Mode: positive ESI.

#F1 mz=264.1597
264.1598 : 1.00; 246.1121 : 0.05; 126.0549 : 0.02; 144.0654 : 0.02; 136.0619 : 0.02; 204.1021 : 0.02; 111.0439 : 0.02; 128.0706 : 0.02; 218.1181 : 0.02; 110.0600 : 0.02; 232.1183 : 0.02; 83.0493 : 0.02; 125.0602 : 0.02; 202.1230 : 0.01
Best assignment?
Ion formula probably C15H22NO3+. RT 50 s.
Annotated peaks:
264.1598: precursor
218.1181: C13H16NO2+ loss of C2H6O
204.1021: C12H14NO2+ loss of C3H8O
202.1230: C13H16NO+ loss of C2H6O2
144.0654: C6H10NO3+
128.0706: C6H10NO2+
126.0549: C6H8NO2+
125.0602: C7H9O2+
111.0439: C6H7O2+
110.0600: C6H8NO+
83.0493: C5H7O+

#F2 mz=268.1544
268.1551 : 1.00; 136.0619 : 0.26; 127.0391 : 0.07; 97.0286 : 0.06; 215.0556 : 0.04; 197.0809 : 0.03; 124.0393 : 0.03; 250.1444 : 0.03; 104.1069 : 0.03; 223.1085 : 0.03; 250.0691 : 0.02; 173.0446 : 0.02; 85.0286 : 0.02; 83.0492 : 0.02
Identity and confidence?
The ion is C14H22NO4+. Another ion of the same compound would help confirm this. RT 51 s.

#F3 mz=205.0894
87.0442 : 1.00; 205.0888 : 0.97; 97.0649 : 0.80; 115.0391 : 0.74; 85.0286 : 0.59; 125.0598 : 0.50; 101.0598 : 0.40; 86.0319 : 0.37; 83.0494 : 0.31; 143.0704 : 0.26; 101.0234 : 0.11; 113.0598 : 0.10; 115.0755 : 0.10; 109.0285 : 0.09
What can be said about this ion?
Formula candidates: C9H17O3S+ (score 0.72, explains 85%). Assuming C9H17O3S+: fragments: 143.0704 C7H11O3+, 125.0598 C7H9O2+, 115.0755 C6H11O2+, 115.0391 C5H7O3+, 113.0598 C6H9O2+, 109.0285 C6H5O2+, 101.0598 C5H9O2+, 101.0234 C4H5O3+, 97.0649 C6H9O+, 87.0442 C4H7O2+, 85.0286 C4H5O2+, 83.0494 C5H7O+. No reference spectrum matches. RT 54 s.

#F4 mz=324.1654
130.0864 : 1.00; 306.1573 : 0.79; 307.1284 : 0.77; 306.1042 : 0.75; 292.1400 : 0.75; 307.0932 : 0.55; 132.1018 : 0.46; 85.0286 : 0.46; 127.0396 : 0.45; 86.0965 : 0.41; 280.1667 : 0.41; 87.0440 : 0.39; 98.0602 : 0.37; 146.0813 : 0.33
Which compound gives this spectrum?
Ion C13H26NO8+, likely [M+H]+ of C13H25NO8; structure open. A better scan would help confirm this. RT 56 s.
Annotated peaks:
292.1400: C12H22NO7+ loss of CH4O
146.0813: C6H12NO3+
132.1018: C6H14NO2+
130.0864: C6H12NO2+
127.0396: C6H7O3+
98.0602: C5H8NO+
87.0440: C4H7O2+
86.0965: C5H12N+
85.0286: C4H5O2+

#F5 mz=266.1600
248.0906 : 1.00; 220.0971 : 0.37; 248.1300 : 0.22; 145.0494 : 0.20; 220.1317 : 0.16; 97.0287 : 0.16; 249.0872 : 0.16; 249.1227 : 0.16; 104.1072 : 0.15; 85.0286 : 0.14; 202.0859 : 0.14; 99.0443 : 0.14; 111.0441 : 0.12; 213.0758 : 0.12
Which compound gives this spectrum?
Ion formula probably C11H24NO6+. A better scan would help confirm this. RT 56 s.

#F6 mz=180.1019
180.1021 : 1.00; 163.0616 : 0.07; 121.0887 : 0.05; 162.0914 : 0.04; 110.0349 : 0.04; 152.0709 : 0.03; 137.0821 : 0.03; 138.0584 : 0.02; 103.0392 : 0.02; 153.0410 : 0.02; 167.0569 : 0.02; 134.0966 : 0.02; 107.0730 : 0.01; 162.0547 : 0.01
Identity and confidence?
Ion C10H14NO2+, likely [M+H]+ of C10H13NO2; structure open. RT 57 s.

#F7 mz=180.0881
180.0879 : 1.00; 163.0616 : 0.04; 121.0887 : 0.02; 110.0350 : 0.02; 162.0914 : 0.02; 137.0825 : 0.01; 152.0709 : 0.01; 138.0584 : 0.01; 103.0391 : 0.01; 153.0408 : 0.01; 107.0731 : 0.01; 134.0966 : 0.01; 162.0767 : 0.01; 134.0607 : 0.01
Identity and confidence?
Ion C7H10N5O+, likely [M+H]+ of C7H9N5O; structure open. RT 58 s.

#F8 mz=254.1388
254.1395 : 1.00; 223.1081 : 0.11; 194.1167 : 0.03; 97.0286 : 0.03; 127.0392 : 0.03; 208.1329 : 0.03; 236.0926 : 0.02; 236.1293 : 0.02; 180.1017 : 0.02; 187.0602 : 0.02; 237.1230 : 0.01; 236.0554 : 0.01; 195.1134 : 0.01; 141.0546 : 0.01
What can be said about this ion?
The ion is C13H20NO4+. Another ion of the same compound would help confirm this. RT 58 s.

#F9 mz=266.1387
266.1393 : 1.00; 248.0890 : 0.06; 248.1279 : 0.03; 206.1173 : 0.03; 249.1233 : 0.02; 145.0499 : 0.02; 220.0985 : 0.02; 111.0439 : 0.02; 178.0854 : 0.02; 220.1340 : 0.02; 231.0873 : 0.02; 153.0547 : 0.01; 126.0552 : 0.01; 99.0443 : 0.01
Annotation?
The ion is C14H20NO4+. RT 59 s.
Annotated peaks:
266.1393: precursor
248.1279: C14H18NO3+ loss of H2O
220.1340: C13H18NO2+ loss of CH2O2
206.1173: C12H16NO2+ loss of C2H4O2
153.0547: C8H9O3+
145.0499: C6H9O4+
126.0552: C6H8NO2+
111.0439: C6H7O2+
99.0443: C5H7O2+

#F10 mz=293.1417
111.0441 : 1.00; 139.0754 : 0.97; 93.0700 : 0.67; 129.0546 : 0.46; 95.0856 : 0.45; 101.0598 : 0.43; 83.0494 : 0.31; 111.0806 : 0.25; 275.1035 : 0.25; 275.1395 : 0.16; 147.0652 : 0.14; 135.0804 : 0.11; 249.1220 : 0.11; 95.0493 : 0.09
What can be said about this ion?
Formula candidates: C13H25O5S+ (score 0.67, explains 82%). The first would be C13H24O5S as [M+H]+. Assuming C13H25O5S+: peaks explained: 147.0652 C6H11O4+, 139.0754 C8H11O2+, 135.0804 C9H11O+, 129.0546 C6H9O3+, 111.0806 C7H11O+, 111.0441 C6H7O2+, 101.0598 C5H9O2+, 95.0856 C7H11+, 95.0493 C6H7O+, 93.0700 C7H9+, 83.0494 C5H7O+. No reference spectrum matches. RT 61 s.

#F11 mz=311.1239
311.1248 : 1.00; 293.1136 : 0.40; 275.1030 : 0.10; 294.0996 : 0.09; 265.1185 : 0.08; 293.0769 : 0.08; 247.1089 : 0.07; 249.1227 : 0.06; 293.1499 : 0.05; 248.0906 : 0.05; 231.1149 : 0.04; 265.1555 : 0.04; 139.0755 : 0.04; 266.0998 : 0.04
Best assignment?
Ion C14H19N2O6+, likely [M+H]+ of C14H18N2O6; structure open. RT 61 s.
Annotated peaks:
311.1248: precursor
293.1136: C14H17N2O5+ loss of H2O
275.1030: C14H15N2O4+ loss of 2 H2O
265.1185: C13H17N2O4+ loss of CH2O2
249.1227: C13H17N2O3+ loss of CH2O3
247.1089: C13H15N2O3+ loss of CH2O2 + H2O
139.0755: C8H11O2+

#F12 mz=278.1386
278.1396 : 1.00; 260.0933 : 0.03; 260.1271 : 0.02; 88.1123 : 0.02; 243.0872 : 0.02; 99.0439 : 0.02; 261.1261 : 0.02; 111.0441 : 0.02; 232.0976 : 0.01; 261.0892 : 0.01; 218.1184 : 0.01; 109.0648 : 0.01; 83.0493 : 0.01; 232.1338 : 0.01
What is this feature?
Ion C15H20NO4+, likely [M+H]+ of C15H19NO4; structure open. RT 62 s.
Annotated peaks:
278.1396: precursor
232.1338: C14H18NO2+ loss of CH2O2
232.0976: C13H14NO3+ loss of C2H6O
218.1184: C13H16NO2+ loss of C2H4O2
111.0441: C6H7O2+
109.0648: C7H9O+
99.0439: C5H7O2+
88.1123: C5H14N+
83.0493: C5H7O+

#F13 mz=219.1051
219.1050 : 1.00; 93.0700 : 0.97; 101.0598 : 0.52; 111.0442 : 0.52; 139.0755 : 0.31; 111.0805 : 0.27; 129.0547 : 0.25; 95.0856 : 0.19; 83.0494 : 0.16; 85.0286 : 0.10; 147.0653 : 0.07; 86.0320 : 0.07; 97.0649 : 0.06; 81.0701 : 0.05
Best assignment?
Ion formula probably C10H19O3S+. This spectrum alone may not be enough to confirm it. RT 62 s.
Annotated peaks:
219.1050: precursor
139.0755: C8H11O2+ loss of C2H8OS
129.0547: C6H9O3+ loss of C4H10S
111.0805: C7H11O+
111.0442: C6H7O2+
101.0598: C5H9O2+
97.0649: C6H9O+
95.0856: C7H11+
93.0700: C7H9+
85.0286: C4H5O2+
83.0494: C5H7O+
81.0701: C6H9+

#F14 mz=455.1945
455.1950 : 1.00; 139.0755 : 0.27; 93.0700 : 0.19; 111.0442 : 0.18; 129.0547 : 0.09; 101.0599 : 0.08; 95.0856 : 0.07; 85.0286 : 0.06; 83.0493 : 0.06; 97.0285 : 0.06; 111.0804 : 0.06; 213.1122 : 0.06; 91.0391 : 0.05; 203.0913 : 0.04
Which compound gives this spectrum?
Small ions: 139.0755 C8H11O2+, 129.0547 C6H9O3+, 111.0804 C7H11O+, 111.0442 C6H7O2+, 101.0599 C5H9O2+, 97.0285 C5H5O2+, 95.0856 C7H11+, 93.0700 C7H9+, 91.0391 C3H7O3+, 85.0286 C4H5O2+, 83.0493 C5H7O+. Formula candidates: C19H35O10S+ (score 0.20, explains 100%). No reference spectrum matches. RT 63 s.

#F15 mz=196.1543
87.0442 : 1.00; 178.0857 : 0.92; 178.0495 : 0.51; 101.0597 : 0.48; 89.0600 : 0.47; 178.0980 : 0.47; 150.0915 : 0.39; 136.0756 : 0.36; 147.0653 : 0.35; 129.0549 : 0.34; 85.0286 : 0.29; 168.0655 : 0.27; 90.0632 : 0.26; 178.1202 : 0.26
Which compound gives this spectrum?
Ion formula probably C8H22NO4+. RT 64 s.

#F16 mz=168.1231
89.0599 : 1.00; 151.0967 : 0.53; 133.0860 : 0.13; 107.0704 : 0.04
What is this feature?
Likely Triethylene glycol, OCCOCCOCCO (C6H14O4, [M+NH4]+). RT 65 s.
Possible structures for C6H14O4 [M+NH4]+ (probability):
Triethylene glycol, OCCOCCOCCO: 0.81
something else: 0.19
Annotated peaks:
151.0967: C6H15O4+ loss of NH3
133.0860: C6H13O3+ loss of H2O + NH3
107.0704: C4H11O3+ loss of C2H7NO
89.0599: C4H9O2+ loss of C2H9NO2

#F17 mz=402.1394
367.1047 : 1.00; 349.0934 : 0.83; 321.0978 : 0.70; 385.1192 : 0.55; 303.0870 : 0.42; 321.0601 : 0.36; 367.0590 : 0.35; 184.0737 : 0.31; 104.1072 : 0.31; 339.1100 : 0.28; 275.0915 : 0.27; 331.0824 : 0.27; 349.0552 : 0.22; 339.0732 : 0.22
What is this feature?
Small ions: 104.1072 C5H14NO+. Formula: undetermined. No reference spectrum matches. RT 66 s.

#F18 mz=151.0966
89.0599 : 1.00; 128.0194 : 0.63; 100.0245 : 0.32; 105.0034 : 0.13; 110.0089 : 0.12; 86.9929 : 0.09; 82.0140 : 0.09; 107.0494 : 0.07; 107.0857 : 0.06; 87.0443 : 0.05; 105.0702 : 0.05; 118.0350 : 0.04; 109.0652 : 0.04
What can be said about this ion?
Likely Triethylene glycol, OCCOCCOCCO (C6H14O4, [M+H]+). RT 67 s.

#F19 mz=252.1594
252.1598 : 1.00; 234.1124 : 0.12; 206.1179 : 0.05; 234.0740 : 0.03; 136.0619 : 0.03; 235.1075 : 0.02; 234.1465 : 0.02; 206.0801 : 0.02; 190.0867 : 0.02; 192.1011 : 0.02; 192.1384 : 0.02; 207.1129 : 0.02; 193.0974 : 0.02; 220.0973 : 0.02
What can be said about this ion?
Ion formula probably C14H22NO3+. RT 72 s.

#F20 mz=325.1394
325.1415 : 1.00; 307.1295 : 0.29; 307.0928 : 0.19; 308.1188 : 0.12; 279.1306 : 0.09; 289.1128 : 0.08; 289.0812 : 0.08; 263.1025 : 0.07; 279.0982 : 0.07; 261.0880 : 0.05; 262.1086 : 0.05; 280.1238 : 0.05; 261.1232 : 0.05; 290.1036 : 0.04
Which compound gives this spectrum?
Ion C15H21N2O6+, likely [M+H]+ of C15H20N2O6; structure open. A better scan would help confirm this. RT 77 s.
Annotated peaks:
325.1415: precursor
307.1295: C15H19N2O5+ loss of H2O
279.0982: C13H15N2O5+ loss of C2H6O
263.1025: C13H15N2O4+ loss of C2H6O2
262.1086: C14H16NO4+ loss of CH5NO2
261.1232: C14H17N2O3+ loss of CH2O2 + H2O
261.0880: C13H13N2O4+ loss of C2H8O2

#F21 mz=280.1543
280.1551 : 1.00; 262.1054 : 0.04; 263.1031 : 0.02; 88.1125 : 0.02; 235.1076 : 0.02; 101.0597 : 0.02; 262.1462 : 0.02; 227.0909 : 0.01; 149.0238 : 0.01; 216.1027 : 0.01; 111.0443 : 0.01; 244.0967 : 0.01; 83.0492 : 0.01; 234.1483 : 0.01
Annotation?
The ion is C15H22NO4+. RT 78 s.
Annotated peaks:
280.1551: precursor
234.1483: C14H20NO2+ loss of CH2O2
216.1027: C13H14NO2+ loss of C2H8O2
149.0238: C8H5O3+
111.0443: C6H7O2+
101.0597: C5H9O2+
88.1125: C5H14N+
83.0492: C5H7O+

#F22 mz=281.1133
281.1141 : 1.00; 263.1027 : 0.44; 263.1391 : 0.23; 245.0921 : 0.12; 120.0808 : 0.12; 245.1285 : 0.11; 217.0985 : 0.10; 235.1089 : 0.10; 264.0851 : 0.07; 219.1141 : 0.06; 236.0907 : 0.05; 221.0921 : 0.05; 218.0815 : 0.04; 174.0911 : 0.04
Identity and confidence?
Ion C13H17N2O5+, likely [M+H]+ of C13H16N2O5; structure open. A better scan would help confirm this. RT 79 s.
Annotated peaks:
281.1141: precursor
263.1027: C13H15N2O4+ loss of H2O
245.0921: C13H13N2O3+ loss of 2 H2O
235.1089: C12H15N2O3+ loss of CH2O2
221.0921: C11H13N2O3+ loss of C2H4O2
218.0815: C12H12NO3+ loss of CH5NO2
174.0911: C11H12NO+
120.0808: C8H10N+

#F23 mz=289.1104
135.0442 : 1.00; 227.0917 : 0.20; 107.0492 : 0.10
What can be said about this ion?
Formula candidates: C13H21O5S+ (score 0.88, explains 95%). The first would be C13H20O5S as [M+H]+. Assuming C13H21O5S+: main product ions: 227.0917 C11H15O5+, 135.0442 C8H7O2+, 107.0492 C7H7O+. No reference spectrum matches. RT 80 s.

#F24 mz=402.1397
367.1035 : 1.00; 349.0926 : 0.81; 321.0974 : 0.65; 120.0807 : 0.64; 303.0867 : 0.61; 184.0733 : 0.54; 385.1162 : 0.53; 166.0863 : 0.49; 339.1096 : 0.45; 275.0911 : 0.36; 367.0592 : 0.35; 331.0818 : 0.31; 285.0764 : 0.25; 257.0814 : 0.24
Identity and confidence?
Neutral losses: H2O + NH3 to 367.1035. Formula candidates: C17H24NO10+ (score 0.88, explains 80%). Assuming C17H24NO10+: fragment formulas: 367.1035 C17H19O9+, 349.0926 C17H17O8+, 331.0818 C17H15O7+, 321.0974 C16H17O7+, 303.0867 C16H15O6+, 285.0764 C16H13O5+, 275.0911 C15H15O5+, 257.0814 C15H13O4+, 166.0863 C9H12NO2+. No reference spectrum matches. RT 90 s.

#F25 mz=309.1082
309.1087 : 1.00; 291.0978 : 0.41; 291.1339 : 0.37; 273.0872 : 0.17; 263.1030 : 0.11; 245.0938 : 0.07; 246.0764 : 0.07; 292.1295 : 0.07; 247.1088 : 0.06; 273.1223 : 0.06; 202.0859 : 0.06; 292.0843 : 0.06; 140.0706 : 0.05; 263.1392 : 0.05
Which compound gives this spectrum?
Ion C14H17N2O6+, likely [M+H]+ of C14H16N2O6; structure open. RT 91 s.
Possible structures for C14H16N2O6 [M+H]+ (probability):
Indicaxanthin, O=C([O-])C1=CC(=CC=[N+]2CCCC2C(=O)O)CC(C(=O)O)N1: 0.10
something else: 0.90
Annotated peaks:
309.1087: precursor
291.0978: C14H15N2O5+ loss of H2O
273.0872: C14H13N2O4+ loss of 2 H2O
263.1030: C13H15N2O4+ loss of CH2O2
247.1088: C13H15N2O3+ loss of CH2O3
246.0764: C13H12NO4+ loss of CH5NO2
202.0859: C12H12NO2+
140.0706: C7H10NO2+

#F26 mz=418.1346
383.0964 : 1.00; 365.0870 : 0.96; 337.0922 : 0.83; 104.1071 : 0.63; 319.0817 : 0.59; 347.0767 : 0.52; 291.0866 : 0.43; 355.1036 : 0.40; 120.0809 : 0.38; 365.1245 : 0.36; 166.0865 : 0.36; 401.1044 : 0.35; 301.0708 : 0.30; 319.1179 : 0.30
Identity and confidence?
Ion formula probably C17H24NO11+. RT 94 s.
Annotated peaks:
365.0870: C17H17O9+ loss of 2 H2O + NH3
355.1036: C16H19O9+ loss of CH5NO2
347.0767: C17H15O8+ loss of H9NO3
337.0922: C16H17O8+ loss of CH7NO3
319.0817: C16H15O7+ loss of CH9NO4
301.0708: C16H13O6+
291.0866: C15H15O6+
166.0865: C9H12NO2+

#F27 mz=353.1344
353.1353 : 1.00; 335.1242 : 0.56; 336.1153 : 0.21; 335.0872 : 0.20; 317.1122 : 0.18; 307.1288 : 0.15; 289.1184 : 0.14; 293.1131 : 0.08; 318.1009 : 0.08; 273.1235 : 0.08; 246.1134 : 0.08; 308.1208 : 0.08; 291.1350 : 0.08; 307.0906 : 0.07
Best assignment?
Ion formula probably C16H21N2O7+. RT 94 s.
Annotated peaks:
353.1353: precursor
335.1242: C16H19N2O6+ loss of H2O
307.1288: C15H19N2O5+ loss of CH2O2
293.1131: C14H17N2O5+ loss of C2H4O2
291.1350: C15H19N2O4+ loss of CH2O3
289.1184: C15H17N2O4+ loss of CH2O2 + H2O
273.1235: C15H17N2O3+ loss of CH4O4
246.1134: C14H16NO3+

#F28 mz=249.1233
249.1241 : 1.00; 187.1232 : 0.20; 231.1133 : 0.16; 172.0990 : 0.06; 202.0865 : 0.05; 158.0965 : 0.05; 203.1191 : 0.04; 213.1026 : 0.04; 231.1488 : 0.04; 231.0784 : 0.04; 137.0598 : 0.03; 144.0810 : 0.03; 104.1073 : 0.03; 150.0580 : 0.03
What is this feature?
Ion C13H17N2O3+, likely [M+H]+ of C13H16N2O3; structure open. RT 97 s.
Annotated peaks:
249.1241: precursor
231.1133: C13H15N2O2+ loss of H2O
213.1026: C13H13N2O+ loss of 2 H2O
202.0865: C12H12NO2+ loss of CH5NO
187.1232: C12H15N2+ loss of CH2O3
172.0990: C11H12N2+•
158.0965: C11H12N+ loss of C2H5NO3
144.0810: C10H10N+
137.0598: C8H9O2+

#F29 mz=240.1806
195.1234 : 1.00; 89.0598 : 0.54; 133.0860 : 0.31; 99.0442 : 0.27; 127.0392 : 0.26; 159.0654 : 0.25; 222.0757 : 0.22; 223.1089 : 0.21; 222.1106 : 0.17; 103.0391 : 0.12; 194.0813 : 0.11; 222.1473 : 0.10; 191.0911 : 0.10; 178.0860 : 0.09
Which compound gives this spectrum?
Ion C10H26NO5+, likely [M+NH4]+ of C10H22O5; structure open. RT 97 s.
Annotated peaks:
195.1234: C8H19O5+ loss of C2H7N
103.0391: C4H7O3+
99.0442: C5H7O2+
89.0598: C4H9O2+

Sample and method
Source given for the study: Ocean Environmental Samples
Acquired on: Q Exactive
This injection: method: Q Exactive
Title: 220420 EcoHABMBARI0421 EnvMetabOrbi
Keywords: Ocean
